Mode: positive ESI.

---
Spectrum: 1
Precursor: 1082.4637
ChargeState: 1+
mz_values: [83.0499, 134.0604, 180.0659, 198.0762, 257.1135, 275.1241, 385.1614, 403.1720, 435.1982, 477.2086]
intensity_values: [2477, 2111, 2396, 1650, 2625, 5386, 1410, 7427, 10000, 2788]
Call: By mass alone: 83.0499 C5H7O+. Eluted at 2.4 min.

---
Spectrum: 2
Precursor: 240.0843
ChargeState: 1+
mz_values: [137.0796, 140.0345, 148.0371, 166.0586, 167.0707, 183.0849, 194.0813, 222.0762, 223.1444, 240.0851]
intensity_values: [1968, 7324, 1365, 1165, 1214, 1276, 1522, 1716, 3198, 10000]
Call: Best ion formula, uncertain: C9H15NNaO5+. This ion alone may not settle the call. Eluted at 0.7 min.

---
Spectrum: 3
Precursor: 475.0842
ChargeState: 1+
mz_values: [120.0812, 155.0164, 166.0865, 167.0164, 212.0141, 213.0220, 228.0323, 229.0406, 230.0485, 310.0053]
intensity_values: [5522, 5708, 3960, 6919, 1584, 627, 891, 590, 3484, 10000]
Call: Formula candidates: C18H23N2O9S2+ (score 0.37, explains 97%). By mass alone: 120.0812 C8H10N+. Often a marker: 120.0812 (phenylalanine immonium); isomers are possible. Eluted at 0.7 min.

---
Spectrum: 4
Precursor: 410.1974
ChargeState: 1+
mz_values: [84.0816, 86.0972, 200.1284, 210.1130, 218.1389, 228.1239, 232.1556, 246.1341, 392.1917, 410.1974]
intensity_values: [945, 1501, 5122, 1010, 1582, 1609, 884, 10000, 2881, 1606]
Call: Formula candidates: C24H28NO5+ (score 0.70, explains 82%). The first would be C24H27NO5 as [M+H]+. By mass alone: 86.0972 C5H12N+, 84.0816 C5H10N+. Often a marker: 86.0972 (leucine or isoleucine immonium); isomers are possible. Eluted at 1.2 min.

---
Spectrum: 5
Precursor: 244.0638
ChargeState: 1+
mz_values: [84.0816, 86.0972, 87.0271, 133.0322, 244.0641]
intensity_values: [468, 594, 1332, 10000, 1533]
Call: Formula candidates: C10H14NO4S+ (score 0.85, explains 84%). The first would be C10H13NO4S as [M+H]+. By mass alone: 86.0972 C5H12N+. Eluted at 2.3 min.

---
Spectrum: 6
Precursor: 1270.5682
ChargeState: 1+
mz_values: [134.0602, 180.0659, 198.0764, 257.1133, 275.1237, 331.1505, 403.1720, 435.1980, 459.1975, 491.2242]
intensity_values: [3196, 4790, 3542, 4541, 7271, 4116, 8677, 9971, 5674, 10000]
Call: Unknown. Eluted at 2.1 min.

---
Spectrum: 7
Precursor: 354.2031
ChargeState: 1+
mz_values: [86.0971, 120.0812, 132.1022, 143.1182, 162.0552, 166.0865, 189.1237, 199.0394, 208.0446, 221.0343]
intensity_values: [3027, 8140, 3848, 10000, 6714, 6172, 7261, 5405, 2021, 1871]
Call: Formula candidates: C17H28N3O5+ (score 0.43, explains 67%). By mass alone: 143.1182 C7H15N2O+, 132.1022 C6H14NO2+, 120.0812 C8H10N+, 86.0971 C5H12N+. Often a marker: 120.0812 (phenylalanine immonium), 86.0971 (leucine or isoleucine immonium); isomers are possible. Eluted at 0.8 min.

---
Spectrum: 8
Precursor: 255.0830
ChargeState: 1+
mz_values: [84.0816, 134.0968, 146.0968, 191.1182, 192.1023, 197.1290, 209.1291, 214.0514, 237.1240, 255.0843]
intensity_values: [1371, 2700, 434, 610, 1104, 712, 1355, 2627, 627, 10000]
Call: Unassigned. Eluted at 2.1 min.

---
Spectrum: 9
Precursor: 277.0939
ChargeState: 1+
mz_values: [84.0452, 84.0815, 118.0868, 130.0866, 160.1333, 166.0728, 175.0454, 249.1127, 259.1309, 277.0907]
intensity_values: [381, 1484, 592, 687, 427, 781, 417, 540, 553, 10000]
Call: By mass alone: 166.0728 C6H8N5O+, 130.0866 C6H12NO2+, 118.0868 C5H12NO2+, 84.0815 C5H10N+, 84.0452 C4H6NO+. Often a marker: 84.0815 (lysine or pipecolate immonium), 84.0452 (glutamate or glutamine fragment); isomers are possible. Eluted at 0.3 min.

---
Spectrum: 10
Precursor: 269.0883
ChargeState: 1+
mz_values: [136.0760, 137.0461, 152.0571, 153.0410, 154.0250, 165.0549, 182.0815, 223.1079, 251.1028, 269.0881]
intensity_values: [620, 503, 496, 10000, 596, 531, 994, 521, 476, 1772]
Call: C10H13N4O5+; most likely C10H12N4O5 as [M+H]+. No structure assigned. Eluted at 0.6 min.

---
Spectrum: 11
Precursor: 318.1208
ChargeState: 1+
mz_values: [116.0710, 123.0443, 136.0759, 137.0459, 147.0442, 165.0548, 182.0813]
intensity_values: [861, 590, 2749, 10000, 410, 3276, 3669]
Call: By mass alone: 123.0443 C7H7O2+, 116.0710 C5H10NO2+. Eluted at 0.4 min.

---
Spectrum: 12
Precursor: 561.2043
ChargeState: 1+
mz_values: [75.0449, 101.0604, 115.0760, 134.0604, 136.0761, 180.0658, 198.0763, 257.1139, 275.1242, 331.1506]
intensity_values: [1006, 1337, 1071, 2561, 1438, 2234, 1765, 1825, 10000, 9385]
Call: Formula candidates: C22H33N4O13+ (score 0.24, explains 96%). By mass alone: 136.0761 C8H10NO+, 115.0760 C6H11O2+, 101.0604 C5H9O2+, 75.0449 C3H7O2+. Eluted at 0.6 min.

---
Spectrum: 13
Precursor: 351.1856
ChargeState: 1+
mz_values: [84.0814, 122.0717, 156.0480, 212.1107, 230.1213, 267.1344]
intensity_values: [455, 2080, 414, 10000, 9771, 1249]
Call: Formula candidates: C17H27N4O2S+ (score 0.09, explains 73%). Eluted at 1.0 min.

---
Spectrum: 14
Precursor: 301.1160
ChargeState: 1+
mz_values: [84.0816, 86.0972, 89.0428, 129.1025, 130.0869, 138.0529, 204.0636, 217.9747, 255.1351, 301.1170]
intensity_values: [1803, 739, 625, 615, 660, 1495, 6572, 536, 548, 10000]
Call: C14H18N2NaO4+; most likely C14H18N2O4 as [M+Na]+. No structure assigned. Class: Carboxylic acids and derivatives. Eluted at 1.4 min.
Possible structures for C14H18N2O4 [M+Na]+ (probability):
prolyltyrosine, O=C(O)C(Cc1ccc(O)cc1)NC(=O)C1CCCN1, p=0.33
tyrosyl-proline, NC(Cc1ccc(O)cc1)C(=O)N1CCCC1C(=O)O, p=0.03
not listed, p=0.64

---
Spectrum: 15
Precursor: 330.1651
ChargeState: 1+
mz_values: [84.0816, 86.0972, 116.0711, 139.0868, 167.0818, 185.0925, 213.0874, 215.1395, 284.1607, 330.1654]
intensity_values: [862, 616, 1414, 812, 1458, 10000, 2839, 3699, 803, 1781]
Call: [M+H]+ of C14H23N3O6; a weak lead is Asp-Pro-Val, CC(C)C(NC(=O)C1CCCN1C(=O)C(N)CC(=O)O)C(=O)O or something close to it. Class: Carboxylic acids and derivatives. Eluted at 1.4 min.
Possible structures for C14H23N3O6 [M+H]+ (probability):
Asp-Pro-Val, CC(C)C(NC(=O)C1CCCN1C(=O)C(N)CC(=O)O)C(=O)O, p=0.64
not listed, p=0.36

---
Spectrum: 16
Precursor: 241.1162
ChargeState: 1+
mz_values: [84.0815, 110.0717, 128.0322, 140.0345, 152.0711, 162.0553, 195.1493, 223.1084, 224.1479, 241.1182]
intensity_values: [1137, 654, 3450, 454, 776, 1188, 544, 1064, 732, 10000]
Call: Formula candidates: C9H18N2NaO4+ (score 0.09, explains 40%). By mass alone: 84.0815 C5H10N+. Often a marker: 84.0815 (lysine or pipecolate immonium); isomers are possible. Eluted at 0.7 min.

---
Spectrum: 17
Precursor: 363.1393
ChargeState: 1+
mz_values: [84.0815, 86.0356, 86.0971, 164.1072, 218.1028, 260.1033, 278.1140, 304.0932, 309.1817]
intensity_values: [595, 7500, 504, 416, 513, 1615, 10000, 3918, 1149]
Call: By mass alone: 86.0971 C5H12N+, 84.0815 C5H10N+. Eluted at 2.0 min.

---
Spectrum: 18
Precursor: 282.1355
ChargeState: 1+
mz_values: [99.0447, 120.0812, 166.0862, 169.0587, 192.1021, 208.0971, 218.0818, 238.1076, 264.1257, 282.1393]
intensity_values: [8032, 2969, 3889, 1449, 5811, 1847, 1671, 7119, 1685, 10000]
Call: Neutral losses: H2O to 264.1257. By mass alone: 120.0812 C8H10N+, 99.0447 C5H7O2+. Often a marker: 120.0812 (phenylalanine immonium); isomers are possible. Eluted at 0.7 min.

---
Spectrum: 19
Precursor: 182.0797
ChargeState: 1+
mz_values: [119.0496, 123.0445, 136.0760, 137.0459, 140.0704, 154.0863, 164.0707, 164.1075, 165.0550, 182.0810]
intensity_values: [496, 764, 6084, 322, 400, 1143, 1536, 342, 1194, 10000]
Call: By mass alone: 136.0760 C8H10NO+, 123.0445 C7H7O2+. Often a marker: 136.0760 (tyrosine immonium); isomers are possible. Eluted at 2.0 min.

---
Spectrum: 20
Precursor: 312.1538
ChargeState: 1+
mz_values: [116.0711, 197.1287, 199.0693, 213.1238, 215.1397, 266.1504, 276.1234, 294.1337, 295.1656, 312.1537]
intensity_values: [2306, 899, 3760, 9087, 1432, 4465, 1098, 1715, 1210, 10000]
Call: Best ion formula, uncertain: C12H23N3NaO5+. This ion alone may not settle the call. Eluted at 1.5 min.

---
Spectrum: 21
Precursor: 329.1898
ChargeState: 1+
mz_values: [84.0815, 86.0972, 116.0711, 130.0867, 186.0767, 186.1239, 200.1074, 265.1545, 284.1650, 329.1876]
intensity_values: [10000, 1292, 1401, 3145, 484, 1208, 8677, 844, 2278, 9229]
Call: Formula candidates: C16H29N2O3S+ (score 0.41, explains 76%). By mass alone: 130.0867 C6H12NO2+, 116.0711 C5H10NO2+, 86.0972 C5H12N+, 84.0815 C5H10N+. Often a marker: 84.0815 (lysine or pipecolate immonium); isomers are possible. Eluted at 2.1 min.

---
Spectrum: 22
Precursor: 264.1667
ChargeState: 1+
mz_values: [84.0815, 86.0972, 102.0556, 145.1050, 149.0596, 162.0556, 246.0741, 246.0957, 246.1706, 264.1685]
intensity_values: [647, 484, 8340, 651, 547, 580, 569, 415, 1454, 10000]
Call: Unassigned. Eluted at 1.5 min.

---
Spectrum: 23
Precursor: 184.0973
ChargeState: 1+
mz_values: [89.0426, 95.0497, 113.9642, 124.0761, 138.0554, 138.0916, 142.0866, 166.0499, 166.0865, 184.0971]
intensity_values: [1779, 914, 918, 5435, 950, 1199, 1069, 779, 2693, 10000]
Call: C9H14NO3+; most likely C9H13NO3 as [M+H]+. No structure assigned. Eluted at 1.3 min.

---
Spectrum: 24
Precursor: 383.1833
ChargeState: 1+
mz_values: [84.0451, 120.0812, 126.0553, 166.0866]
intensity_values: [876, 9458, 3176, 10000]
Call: C18H27N2O7+; most likely C18H26N2O7 as [M+H]+. No structure assigned. Class: Carboxylic acids and derivatives. Eluted at 0.7 min.

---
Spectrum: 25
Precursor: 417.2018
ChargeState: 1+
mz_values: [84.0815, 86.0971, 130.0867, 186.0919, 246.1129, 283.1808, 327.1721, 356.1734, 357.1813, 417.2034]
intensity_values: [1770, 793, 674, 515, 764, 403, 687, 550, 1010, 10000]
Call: Formula candidates: C22H29N2O6+ (score 0.79, explains 97%). The first would be C22H28N2O6 as [M+H]+. Neutral losses: C2H4O2 to 357.1813. By mass alone: 130.0867 C6H12NO2+, 86.0971 C5H12N+, 84.0815 C5H10N+. Often a marker: 84.0815 (lysine or pipecolate immonium); isomers are possible. Eluted at 2.3 min.

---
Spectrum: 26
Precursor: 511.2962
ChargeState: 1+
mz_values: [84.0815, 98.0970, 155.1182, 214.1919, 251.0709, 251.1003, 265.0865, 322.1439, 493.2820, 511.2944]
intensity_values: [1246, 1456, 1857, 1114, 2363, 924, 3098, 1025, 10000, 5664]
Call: By mass alone: 155.1182 C8H15N2O+, 98.0970 C6H12N+, 84.0815 C5H10N+. Eluted at 1.3 min.

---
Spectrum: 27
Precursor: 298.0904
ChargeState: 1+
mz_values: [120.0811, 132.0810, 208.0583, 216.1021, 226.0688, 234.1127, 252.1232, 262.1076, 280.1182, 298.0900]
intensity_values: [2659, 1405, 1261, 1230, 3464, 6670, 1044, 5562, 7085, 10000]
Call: The ion is C11H17NNaO7+. This scan alone may not settle the call. Some main peaks are unassigned, so the spectrum may be mixed. Eluted at 0.8 min.

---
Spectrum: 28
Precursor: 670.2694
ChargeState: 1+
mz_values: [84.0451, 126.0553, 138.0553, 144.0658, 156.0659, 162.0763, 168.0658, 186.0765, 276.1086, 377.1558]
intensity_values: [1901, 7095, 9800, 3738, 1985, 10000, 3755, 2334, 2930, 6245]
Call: [M+H]+ of C26H43N3O17; a weak lead is CC(=O)NC1C(O)OC(CO)C(OC2OC(COC(C)=O)C(OC3OC(COC(C)=O)C(O)C(O)C3N)C(O)C2NC(C)=O)C1O or something close to it. Class: Organooxygen compounds. Eluted at 1.9 min.

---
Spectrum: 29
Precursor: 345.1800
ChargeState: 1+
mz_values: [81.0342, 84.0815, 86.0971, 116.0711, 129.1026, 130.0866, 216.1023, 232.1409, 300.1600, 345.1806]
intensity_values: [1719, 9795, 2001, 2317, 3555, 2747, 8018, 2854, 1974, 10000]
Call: Neutral losses: CH3NO to 300.1600. By mass alone: 130.0866 C6H12NO2+, 129.1026 C6H13N2O+, 116.0711 C5H10NO2+, 86.0971 C5H12N+, 84.0815 C5H10N+, 81.0342 C5H5O+. Often a marker: 86.0971 (leucine or isoleucine immonium), 84.0815 (lysine or pipecolate immonium); isomers are possible. Eluted at 0.5 min.

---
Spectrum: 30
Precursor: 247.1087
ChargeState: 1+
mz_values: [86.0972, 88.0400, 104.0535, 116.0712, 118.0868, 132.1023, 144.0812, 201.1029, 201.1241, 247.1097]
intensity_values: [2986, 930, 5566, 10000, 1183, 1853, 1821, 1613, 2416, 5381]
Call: Best ion formula, uncertain: C13H15N2O3+. This scan alone may not settle the call. Eluted at 1.5 min.

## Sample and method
Organism: Mus musculus
Instrument: Q Exactive
Study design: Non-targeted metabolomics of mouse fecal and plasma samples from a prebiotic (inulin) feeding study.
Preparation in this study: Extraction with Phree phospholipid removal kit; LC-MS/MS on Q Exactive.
Extract: Phree phospholipid removal kit
Material: feces
Treatment: inulin prebiotic
Data set: Plasma and Fecal Samples
MassIVE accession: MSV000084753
